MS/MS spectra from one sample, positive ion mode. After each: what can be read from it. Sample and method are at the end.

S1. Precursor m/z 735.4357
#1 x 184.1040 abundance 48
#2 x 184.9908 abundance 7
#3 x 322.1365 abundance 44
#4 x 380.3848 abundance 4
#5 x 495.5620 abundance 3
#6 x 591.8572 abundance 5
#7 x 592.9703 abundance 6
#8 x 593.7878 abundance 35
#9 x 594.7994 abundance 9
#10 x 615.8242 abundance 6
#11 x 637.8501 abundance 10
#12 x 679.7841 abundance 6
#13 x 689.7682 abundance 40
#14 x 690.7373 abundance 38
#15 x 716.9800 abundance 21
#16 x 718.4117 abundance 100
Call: Precursor loses NH3 to 718.4117. Formula: undetermined. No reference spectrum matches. Observed at 61.8 min.

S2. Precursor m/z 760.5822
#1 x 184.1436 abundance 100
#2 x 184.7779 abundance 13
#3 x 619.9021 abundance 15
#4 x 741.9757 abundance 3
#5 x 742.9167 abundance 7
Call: Tentative composition C42H83NO8P+. This scan alone may not settle the call. Some main peaks are unassigned, so the spectrum may be mixed. Observed at 61.8 min.

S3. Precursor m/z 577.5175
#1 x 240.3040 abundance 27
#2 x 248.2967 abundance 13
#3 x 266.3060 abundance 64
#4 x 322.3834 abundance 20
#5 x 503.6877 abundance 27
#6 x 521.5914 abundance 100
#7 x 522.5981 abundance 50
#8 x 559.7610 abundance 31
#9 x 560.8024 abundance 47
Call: Likely inorganic or metal-containing ion. Estimated probability 0.65. Observed at 61.8 min.

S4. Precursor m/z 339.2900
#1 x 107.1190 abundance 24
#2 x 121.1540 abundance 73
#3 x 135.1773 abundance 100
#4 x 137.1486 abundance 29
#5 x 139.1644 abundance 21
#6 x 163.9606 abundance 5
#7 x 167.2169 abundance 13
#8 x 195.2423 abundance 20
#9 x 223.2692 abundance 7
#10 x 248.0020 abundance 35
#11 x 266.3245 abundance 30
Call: Composition C21H39O3+; not identified further. This scan alone may not settle the call. Some main peaks are unassigned, so the spectrum may be mixed. Observed at 61.8 min.

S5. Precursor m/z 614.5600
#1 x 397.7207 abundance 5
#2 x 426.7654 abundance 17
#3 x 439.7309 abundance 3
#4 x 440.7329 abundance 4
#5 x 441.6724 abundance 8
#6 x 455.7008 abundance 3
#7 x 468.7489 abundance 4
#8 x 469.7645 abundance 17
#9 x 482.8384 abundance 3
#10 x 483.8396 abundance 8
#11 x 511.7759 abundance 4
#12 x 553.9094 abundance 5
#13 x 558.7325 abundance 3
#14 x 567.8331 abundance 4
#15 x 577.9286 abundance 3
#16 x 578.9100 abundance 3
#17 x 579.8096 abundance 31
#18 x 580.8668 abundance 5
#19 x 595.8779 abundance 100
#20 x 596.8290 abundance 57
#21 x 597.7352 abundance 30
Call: Likely inorganic or metal-containing ion. Estimated probability 0.65. Observed at 61.9 min.

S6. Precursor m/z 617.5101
#1 x 93.0708 abundance 3 label C7H9+
#2 x 95.0855 abundance 16 label C7H11+
#3 x 97.1012 abundance 10 label C7H13+
#4 x 106.9204 abundance 2
#5 x 107.0858 abundance 3 label C8H11+
#6 x 109.1012 abundance 14 label C8H13+
#7 x 111.0802 abundance 2 label C7H11O+
#8 x 111.1167 abundance 6 label C8H15+
#9 x 121.1009 abundance 6 label C9H13+
#10 x 123.0803 abundance 3 label C8H11O+
#11 x 123.1168 abundance 13 label C9H15+
#12 x 135.1165 abundance 4 label C10H15+
#13 x 137.1320 abundance 3 label C10H17+
#14 x 149.1318 abundance 3 label C11H17+
#15 x 151.1482 abundance 4 label C11H19+
#16 x 163.1485 abundance 3 label C12H19+
#17 x 165.1627 abundance 2
#18 x 202.0949 abundance 2
#19 x 215.2204 abundance 2
#20 x 242.2406 abundance 2
#21 x 265.2504 abundance 2 label C16H34NaO+
#22 x 313.2731 abundance 27 label C19H37O3+
#23 x 335.2545 abundance 5 label C19H36NaO3+
#24 x 339.2893 abundance 25 label C21H39O3+
#25 x 361.2711 abundance 6 label C21H38NaO3+
#26 x 561.4763 abundance 4
#27 x 599.6273 abundance 14
#28 x 617.5107 abundance 100 label C37H70NaO5+ precursor
Call: Tentative composition C37H70NaO5+. Observed at 61.9 min.

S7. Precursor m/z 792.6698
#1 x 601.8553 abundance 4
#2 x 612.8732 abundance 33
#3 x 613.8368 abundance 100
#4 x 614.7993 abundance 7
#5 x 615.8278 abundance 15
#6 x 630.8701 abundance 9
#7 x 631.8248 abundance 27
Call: Composition C48H90NO7+; not identified further. This scan alone may not settle the call. Some main peaks are unassigned, so the spectrum may be mixed. Observed at 61.9 min.

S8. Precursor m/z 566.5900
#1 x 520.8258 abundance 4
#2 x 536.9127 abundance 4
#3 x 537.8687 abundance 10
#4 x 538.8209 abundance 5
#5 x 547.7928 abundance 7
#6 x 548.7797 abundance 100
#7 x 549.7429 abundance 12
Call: Likely inorganic or metal-containing ion. This scan alone may not settle the call. Estimated probability 0.67. Observed at 61.9 min.

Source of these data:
Species: Homo sapiens
Mass spectrometer: LTQ Orbitrap Velos
Run details: time: 24 h; material: primary human airway epithelial cells; treatment: icMERS-CoV infection; method: lipidomics LC-MS/MS positive mode, HSS T3 column, LTQ Orbitrap Velos
Title: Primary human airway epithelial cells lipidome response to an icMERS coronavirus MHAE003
